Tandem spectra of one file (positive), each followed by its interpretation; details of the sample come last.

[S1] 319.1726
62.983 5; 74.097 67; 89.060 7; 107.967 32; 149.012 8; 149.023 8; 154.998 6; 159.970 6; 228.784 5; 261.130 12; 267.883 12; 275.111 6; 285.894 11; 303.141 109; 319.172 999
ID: The ion is C13H28NaO7+. This ion alone may not settle the call. RT = 7.6 min

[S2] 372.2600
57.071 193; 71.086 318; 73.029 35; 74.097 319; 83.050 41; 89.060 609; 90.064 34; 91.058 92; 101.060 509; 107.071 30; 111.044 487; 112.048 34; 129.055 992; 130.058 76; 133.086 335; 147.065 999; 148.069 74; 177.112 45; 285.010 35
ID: Small ions: 101.060 C5H9O2+, 89.060 C4H9O2+, 74.097 C4H12N+, 71.086 C5H11+, 57.071 C4H9+. RT = 7.3 min

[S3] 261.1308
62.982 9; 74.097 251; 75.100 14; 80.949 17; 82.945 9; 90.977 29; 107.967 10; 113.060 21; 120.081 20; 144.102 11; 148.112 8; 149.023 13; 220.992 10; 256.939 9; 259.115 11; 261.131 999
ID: Unknown. RT = 4.1 min

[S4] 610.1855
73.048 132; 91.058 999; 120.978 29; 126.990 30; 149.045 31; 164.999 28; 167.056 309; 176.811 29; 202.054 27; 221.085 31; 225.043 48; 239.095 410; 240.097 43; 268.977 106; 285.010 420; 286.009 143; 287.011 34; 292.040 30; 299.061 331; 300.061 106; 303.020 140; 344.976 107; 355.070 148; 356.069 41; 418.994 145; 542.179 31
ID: Likely siloxane background ion. Confidence 0.95. RT = 5.5 min

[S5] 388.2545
57.071 23; 71.086 66 = C5H11+; 74.097 82; 87.045 66 = C4H7O2+; 89.060 999 = C4H9O2+; 90.064 20; 101.060 82 = C5H9O2+; 107.071 28; 107.967 22; 111.044 108 = C6H7O2+; 129.055 210 = C6H9O3+; 133.086 382; 147.065 201 = C6H11O4+; 149.024 45 = C8H5O3+; 167.056 63 = C5H11O6+; 223.064 59; 225.043 140; 299.063 80
ID: Likely Octaethylene glycol, OCCOCCOCCOCCOCCOCCOCCOCCO or a close isomer (C16H34O9, [M+NH4]+). Class: Organooxygen compounds. Confidence 0.80. RT = 7.1 min.
Ranked candidates for C16H34O9 [M+NH4]+: Octaethylene glycol, OCCOCCOCCOCCOCCOCCOCCOCCO (0.28); other (0.72)

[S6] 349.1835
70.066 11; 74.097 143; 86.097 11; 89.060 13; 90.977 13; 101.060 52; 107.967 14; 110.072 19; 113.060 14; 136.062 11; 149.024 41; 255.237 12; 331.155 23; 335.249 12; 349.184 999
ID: The ion is C14H30NaO8+. This ion alone may not settle the call. RT = 7.2 min

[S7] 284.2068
57.071 28; 69.071 36; 73.029 40; 74.097 266; 81.070 31; 83.086 25; 89.060 999 = C4H9O2+ loss of C8H21NO4; 90.064 46; 95.086 34; 107.071 34; 133.086 455; 134.089 37; 151.097 27; 177.112 40; 239.149 68 = C10H23O6+ loss of C2H7N; 282.221 70
ID: Ion formula probably C12H30NO6+. Confidence 0.51. RT = 7.6 min

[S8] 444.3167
59.050 261 = C3H7O+; 74.097 999; 75.100 65; 80.949 30; 87.045 39; 89.060 328 = C4H9O2+; 91.058 35; 103.040 30; 103.076 265 = C5H11O2+; 133.086 136; 147.102 40
ID: Ion formula probably C20H46NO9+. Class: Organooxygen compounds. Confidence 0.65. RT = 4.1 min

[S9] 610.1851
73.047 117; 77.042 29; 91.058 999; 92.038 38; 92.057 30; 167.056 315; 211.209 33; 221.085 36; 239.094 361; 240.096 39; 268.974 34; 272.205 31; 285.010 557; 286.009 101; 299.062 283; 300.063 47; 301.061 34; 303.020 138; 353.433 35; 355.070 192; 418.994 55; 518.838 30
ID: Likely siloxane background ion. Confidence 0.95. RT = 6.9 min

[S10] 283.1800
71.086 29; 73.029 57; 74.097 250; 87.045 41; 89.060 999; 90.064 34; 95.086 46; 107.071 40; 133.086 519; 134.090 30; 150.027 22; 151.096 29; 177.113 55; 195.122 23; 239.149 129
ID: Small ions: 89.060 C4H9O2+, 74.097 C4H12N+, 73.029 C3H5O2+. Ranked ion formulas (unconfirmed): C10H27N4O3S+ (score 0.14, explains 76%). RT = 7.6 min

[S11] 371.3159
55.055 49 = C4H7+; 57.071 268 = C4H9+ from *CCCC; 71.086 343 = C5H11+; 74.097 140; 83.050 69 = C5H7O+; 89.060 115; 90.977 33; 91.058 131; 101.060 717 = C5H9O2+; 102.064 36; 111.044 522 = C6H7O2+; 129.055 999 = C6H9O3+; 130.058 75; 133.086 54; 147.065 808 = C6H11O4+; 148.069 56; 285.009 50
ID: [M+H]+ of C22H42O4, probably Di(2-ethylhexyl) adipate, CCCCC(CC)COC(=O)CCCCC(=O)OCC(CC)CCCC. Class: Fatty Acyls. Confidence 0.88. RT = 4.7 min.
Ranked candidates for C22H42O4 [M+H]+: Di(2-ethylhexyl) adipate, CCCCC(CC)COC(=O)CCCCC(=O)OCC(CC)CCCC (0.88); other (0.12)

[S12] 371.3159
55.055 55 = C4H7+; 57.071 232 = C4H9+ from *CCCC; 71.086 317 = C5H11+; 74.097 281; 83.050 63 = C5H7O+; 87.044 27; 89.060 444; 91.058 116; 101.060 683 = C5H9O2+; 102.063 38; 111.045 507 = C6H7O2+; 112.048 35; 129.055 999 = C6H9O3+; 130.058 67; 133.086 179; 147.065 805 = C6H11O4+; 148.069 46; 285.009 40
ID: [M+H]+ of C22H42O4, probably Di(2-ethylhexyl) adipate, CCCCC(CC)COC(=O)CCCCC(=O)OCC(CC)CCCC. Class: Fatty Acyls. Confidence 0.87. RT = 7.2 min.
Ranked candidates for C22H42O4 [M+H]+: Di(2-ethylhexyl) adipate, CCCCC(CC)COC(=O)CCCCC(=O)OCC(CC)CCCC (0.87); other (0.13)

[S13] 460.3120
74.097 999; 75.101 67; 80.949 25; 87.045 50 = C4H7O2+; 89.060 751 = C4H9O2+; 90.064 22; 107.071 23; 115.056 25; 133.086 281; 220.992 25
ID: Ion formula probably C20H46NO10+. Confidence 0.57. RT = 4.1 min

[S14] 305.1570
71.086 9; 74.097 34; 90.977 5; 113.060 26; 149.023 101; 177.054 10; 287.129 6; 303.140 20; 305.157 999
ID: Ion formula probably C12H26NaO7+. This ion alone may not settle the call. RT = 7.6 min

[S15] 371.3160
55.055 43 = C4H7+; 57.071 220 = C4H9+ from *CCCC; 71.086 320 = C5H11+; 72.090 20; 74.097 109; 83.050 58 = C5H7O+; 89.060 107; 91.058 149; 101.060 637 = C5H9O2+; 102.064 39; 111.044 450 = C6H7O2+; 112.048 35; 129.055 999 = C6H9O3+; 130.058 69; 133.086 30; 147.065 844 = C6H11O4+; 148.069 53; 285.010 65
ID: [M+H]+ of C22H42O4, probably Di(2-ethylhexyl) adipate, CCCCC(CC)COC(=O)CCCCC(=O)OCC(CC)CCCC. Class: Fatty Acyls. Confidence 0.88. RT = 5.3 min.
Ranked candidates for C22H42O4 [M+H]+: Di(2-ethylhexyl) adipate, CCCCC(CC)COC(=O)CCCCC(=O)OCC(CC)CCCC (0.88); other (0.12)

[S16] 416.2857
73.029 55 = C3H5O2+; 74.097 999; 75.101 64; 80.949 42; 87.045 49 = C4H7O2+; 89.060 824 = C4H9O2+; 90.064 55; 90.977 68; 107.071 40; 107.967 23; 133.086 362; 177.113 22; 202.107 24
ID: Ion formula probably C18H42NO9+. Confidence 0.57. RT = 4.1 min

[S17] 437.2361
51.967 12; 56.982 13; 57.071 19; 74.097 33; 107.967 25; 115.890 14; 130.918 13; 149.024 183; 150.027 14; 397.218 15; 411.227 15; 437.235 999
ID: Small ions: 74.097 C4H12N+, 57.071 C4H9+. RT = 7.2 min

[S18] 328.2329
73.029 43 = C3H5O2+; 74.097 732; 75.100 31; 80.948 62; 82.946 20; 87.045 28; 89.060 717 = C4H9O2+; 90.064 39; 98.985 999; 102.092 160; 107.071 29; 116.995 47; 123.117 40; 133.086 257; 174.992 30; 177.112 29; 230.139 68 = C11H20NO4+ loss of C3H14O3
ID: Ion formula probably C14H34NO7+. Confidence 0.64. RT = 4.1 min

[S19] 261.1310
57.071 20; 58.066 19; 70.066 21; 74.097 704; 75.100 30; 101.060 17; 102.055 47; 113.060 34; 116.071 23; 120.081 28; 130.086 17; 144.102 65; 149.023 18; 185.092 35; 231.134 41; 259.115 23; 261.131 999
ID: Small ions: 102.055 C4H8NO2+, 74.097 C4H12N+. RT = 7.5 min

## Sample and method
Organism: Theonella swinhoei
MS platform: Q Exactive
Strain: yellow chemotype
Title: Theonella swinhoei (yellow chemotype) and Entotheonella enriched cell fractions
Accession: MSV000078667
